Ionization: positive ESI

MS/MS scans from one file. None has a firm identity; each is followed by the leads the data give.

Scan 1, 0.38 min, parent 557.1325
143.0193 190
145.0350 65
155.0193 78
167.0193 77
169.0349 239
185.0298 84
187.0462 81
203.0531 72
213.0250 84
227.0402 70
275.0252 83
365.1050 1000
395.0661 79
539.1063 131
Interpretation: Best ion formula, uncertain: C18H30NaO18+.
Assigned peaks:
143.0193: C2H7O7+
155.0193: C3H7O7+
167.0193: C4H7O7+
169.0349: C4H9O7+
185.0298: C4H9O8+
203.0531: C6H12NaO6+
213.0250: C5H9O9+
227.0402: C6H11O9+
275.0252: C6H11O12+
365.1050: C12H22NaO11+
395.0661: C10H19O16+

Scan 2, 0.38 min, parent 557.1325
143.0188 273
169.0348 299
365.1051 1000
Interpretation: Best ion formula, uncertain: C18H30NaO18+. A better scan would help confirm this.
Assigned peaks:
143.0188: C2H7O7+
169.0348: C4H9O7+
365.1051: C12H22NaO11+

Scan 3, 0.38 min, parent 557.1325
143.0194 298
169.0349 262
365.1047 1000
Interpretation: Best ion formula, uncertain: C18H30NaO18+. A better scan would help confirm this.
Assigned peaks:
143.0194: C2H7O7+
169.0349: C4H9O7+
365.1047: C12H22NaO11+

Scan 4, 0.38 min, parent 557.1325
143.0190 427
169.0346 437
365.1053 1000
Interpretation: Best ion formula, uncertain: C18H30NaO18+. A better scan would help confirm this.
Assigned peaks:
143.0190: C2H7O7+
169.0346: C4H9O7+
365.1053: C12H22NaO11+

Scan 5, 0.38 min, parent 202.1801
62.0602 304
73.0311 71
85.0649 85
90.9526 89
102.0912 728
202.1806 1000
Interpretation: Tentatively 4-Hydroxy-1-(2-hydroxyethyl)-2,2,6,6-tetramethylpiperidine, CC1(C)CC(O)CC(C)(C)N1CCO (C11H23NO2, [M+H]+).
Assigned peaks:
62.0602: C2H8NO+
85.0649: C5H9O+
102.0912: C5H12NO+
202.1806: C11H24NO2+ (precursor)
Chance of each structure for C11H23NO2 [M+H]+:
4-Hydroxy-1-(2-hydroxyethyl)-2,2,6,6-tetramethylpiperidine, CC1(C)CC(O)CC(C)(C)N1CCO (50%)
something else (50%)

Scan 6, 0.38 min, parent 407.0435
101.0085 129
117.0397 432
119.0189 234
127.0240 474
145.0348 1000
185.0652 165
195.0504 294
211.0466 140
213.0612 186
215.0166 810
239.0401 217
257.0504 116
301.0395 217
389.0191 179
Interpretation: Ion formula C12H16NaO14+; adduct and structure open. This ion alone may not settle the call.
Assigned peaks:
127.0240: C2H7O6+
185.0652: C5H13O7+
195.0504: C6H11O7+
213.0612: C6H13O8+
215.0166: C6H8NaO7+
239.0401: C7H11O9+
257.0504: C7H13O10+
301.0395: C8H13O12+

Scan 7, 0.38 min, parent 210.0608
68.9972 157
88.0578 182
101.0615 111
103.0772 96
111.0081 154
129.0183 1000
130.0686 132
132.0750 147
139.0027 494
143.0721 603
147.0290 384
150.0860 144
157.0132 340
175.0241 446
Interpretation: [M+NH4]+ of C6H8O7, probably Citric acid, O=C(O)CC(O)(CC(=O)O)C(=O)O. Likely class: Carboxylic acids and derivatives.
Assigned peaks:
68.9972: C3HO2+
111.0081: C5H3O3+ (loss of CH9NO4)
129.0183: C5H5O4+ (loss of CH7NO3)
147.0290: C5H7O5+ (loss of CH5NO2)
157.0132: C6H5O5+ (loss of 2 H2O + NH3)
175.0241: C6H7O6+ (loss of H2O + NH3)
Chance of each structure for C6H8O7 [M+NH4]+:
Citric acid, O=C(O)CC(O)(CC(=O)O)C(=O)O (76%)
Isocitric acid, O=C(O)CC(C(=O)O)C(O)C(=O)O (3%)
something else (21%)

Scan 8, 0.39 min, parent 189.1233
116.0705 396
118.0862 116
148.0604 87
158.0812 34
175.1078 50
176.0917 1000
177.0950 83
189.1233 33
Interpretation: Best ion formula, uncertain: C8H17N2O3+. Much of the strong signal is not assigned to this ion.
